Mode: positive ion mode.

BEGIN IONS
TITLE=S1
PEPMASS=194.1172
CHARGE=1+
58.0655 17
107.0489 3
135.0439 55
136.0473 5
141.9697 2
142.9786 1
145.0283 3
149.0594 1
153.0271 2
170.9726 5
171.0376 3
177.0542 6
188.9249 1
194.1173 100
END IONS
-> Ion C11H16NO2+, likely [M+H]+ of C11H15NO2; structure open. This scan alone may not settle the call. (p = 0.77). RT 0.0 min.
Annotated peaks: m/z 58.0655 C3H8N+; m/z 107.0489 C7H7O+ (loss of C4H9NO); m/z 135.0439 C8H7O2+ (loss of C3H9N); m/z 194.1173 C11H16NO2+ precursor
Structure candidates for C11H15NO2 [M+H]+, most likely first: Butyl 4-aminobenzoate, CCCCOC(=O)c1ccc(N)cc1, p=8%; CNC(C)Cc1cccc(C(=O)O)c1 (in silico), p=5%; 4-[2-(methylamino)propyl]benzoic acid, CNC(C)Cc1ccc(C(=O)O)cc1, p=3%; not listed, p=84%

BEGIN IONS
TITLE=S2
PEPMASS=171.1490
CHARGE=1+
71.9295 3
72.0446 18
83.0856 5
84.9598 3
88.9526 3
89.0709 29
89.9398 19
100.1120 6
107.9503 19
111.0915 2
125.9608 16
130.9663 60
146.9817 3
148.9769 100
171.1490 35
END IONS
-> Tentative composition C9H19N2O+. Some main peaks are unassigned, so the spectrum may be mixed. RT 0.0 min.

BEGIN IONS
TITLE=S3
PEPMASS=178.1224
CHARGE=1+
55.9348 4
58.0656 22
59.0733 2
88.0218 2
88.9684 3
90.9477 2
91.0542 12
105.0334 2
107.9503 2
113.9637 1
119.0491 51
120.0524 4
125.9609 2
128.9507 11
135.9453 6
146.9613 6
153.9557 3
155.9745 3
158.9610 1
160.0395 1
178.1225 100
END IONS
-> [M]+ of C11H16NO, probably trimethyl(phenacyl)azanium, C[N+](C)(C)CC(=O)c1ccccc1. (p = 0.76). RT 0.1 min.
Annotated peaks: m/z 58.0656 C3H8N+ dimethyliminium; m/z 91.0542 C7H7+ (loss of C4H9NO); m/z 119.0491 C8H7O+ (piece *CC(=O)c1ccccc1); m/z 178.1225 C11H16NO+ precursor
Structure candidates for C11H16NO [M]+, most likely first: trimethyl(phenacyl)azanium, C[N+](C)(C)CC(=O)c1ccccc1, p=76%; not listed, p=24%

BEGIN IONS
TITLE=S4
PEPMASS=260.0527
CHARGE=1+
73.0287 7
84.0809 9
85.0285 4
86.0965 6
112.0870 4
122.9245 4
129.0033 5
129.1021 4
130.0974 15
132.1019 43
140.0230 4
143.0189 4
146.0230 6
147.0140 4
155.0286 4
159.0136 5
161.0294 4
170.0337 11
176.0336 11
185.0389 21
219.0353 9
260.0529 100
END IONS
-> Tentative composition C8H15KNO6+. Another ion of the same compound would help confirm this. (p = 0.59). RT 0.3 min.
Annotated peaks: m/z 73.0287 C3H5O2+; m/z 84.0809 C5H10N+; m/z 85.0285 C4H5O2+; m/z 86.0965 C5H12N+; m/z 132.1019 C6H14NO2+; m/z 260.0529 C8H15KNO6+ precursor

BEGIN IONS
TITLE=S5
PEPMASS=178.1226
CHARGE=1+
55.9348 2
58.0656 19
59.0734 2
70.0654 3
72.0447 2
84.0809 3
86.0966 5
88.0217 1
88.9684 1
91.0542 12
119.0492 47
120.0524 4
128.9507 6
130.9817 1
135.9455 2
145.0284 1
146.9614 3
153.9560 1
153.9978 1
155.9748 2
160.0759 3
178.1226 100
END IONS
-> [M]+ of C11H16NO, probably trimethyl(phenacyl)azanium, C[N+](C)(C)CC(=O)c1ccccc1. (p = 0.74). RT 0.5 min.
Annotated peaks: m/z 58.0656 C3H8N+ dimethyliminium; m/z 70.0654 C4H8N+; m/z 72.0447 C3H6NO+; m/z 84.0809 C5H10N+ (loss of C6H6O); m/z 86.0966 C5H12N+ (loss of C6H4O); m/z 91.0542 C7H7+ (loss of C4H9NO); m/z 119.0492 C8H7O+ (piece *CC(=O)c1ccccc1); m/z 178.1226 C11H16NO+ precursor
Structure candidates for C11H16NO [M]+, most likely first: trimethyl(phenacyl)azanium, C[N+](C)(C)CC(=O)c1ccccc1, p=74%; not listed, p=26%

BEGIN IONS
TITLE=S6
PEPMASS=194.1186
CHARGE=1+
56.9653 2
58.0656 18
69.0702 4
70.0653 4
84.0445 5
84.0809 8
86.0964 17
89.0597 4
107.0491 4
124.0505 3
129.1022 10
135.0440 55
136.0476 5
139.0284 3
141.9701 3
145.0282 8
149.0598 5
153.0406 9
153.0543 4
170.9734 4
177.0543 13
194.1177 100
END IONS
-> Tentative composition C11H16NO2+. (p = 0.71). RT 0.5 min.
Annotated peaks: m/z 58.0656 C3H8N+; m/z 69.0702 C5H9+; m/z 70.0653 C4H8N+; m/z 84.0445 C4H6NO+; m/z 84.0809 C5H10N+; m/z 86.0964 C5H12N+; m/z 107.0491 C7H7O+ (loss of C4H9NO); m/z 135.0440 C8H7O2+ (loss of C3H9N); m/z 149.0598 C9H9O2+ (loss of C2H7N); m/z 194.1177 C11H16NO2+ precursor

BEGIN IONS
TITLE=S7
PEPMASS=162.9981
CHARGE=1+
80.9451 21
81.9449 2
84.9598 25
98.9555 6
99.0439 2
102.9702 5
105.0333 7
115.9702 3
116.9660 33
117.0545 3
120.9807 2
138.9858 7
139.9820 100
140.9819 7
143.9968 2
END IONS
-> Reads as inorganic or metal-containing ion. (p = 0.80). RT 0.6 min.

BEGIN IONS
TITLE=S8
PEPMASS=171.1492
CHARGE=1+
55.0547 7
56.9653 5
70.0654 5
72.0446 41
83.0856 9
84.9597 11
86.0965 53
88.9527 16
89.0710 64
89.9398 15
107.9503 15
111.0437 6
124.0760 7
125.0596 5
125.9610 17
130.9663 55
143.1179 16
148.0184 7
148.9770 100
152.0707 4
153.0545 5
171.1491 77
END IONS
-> Tentative composition C9H19N2O+. RT 0.6 min.

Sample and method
Organism or sample type: Mus musculus
Mass spectrometer: Q Exactive
Preparation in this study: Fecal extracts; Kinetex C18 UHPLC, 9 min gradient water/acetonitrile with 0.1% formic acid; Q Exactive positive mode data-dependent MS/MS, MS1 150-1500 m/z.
Strain: C57BL/6N
Method: C18 UHPLC, Q Exactive, positive mode
Material: feces
Data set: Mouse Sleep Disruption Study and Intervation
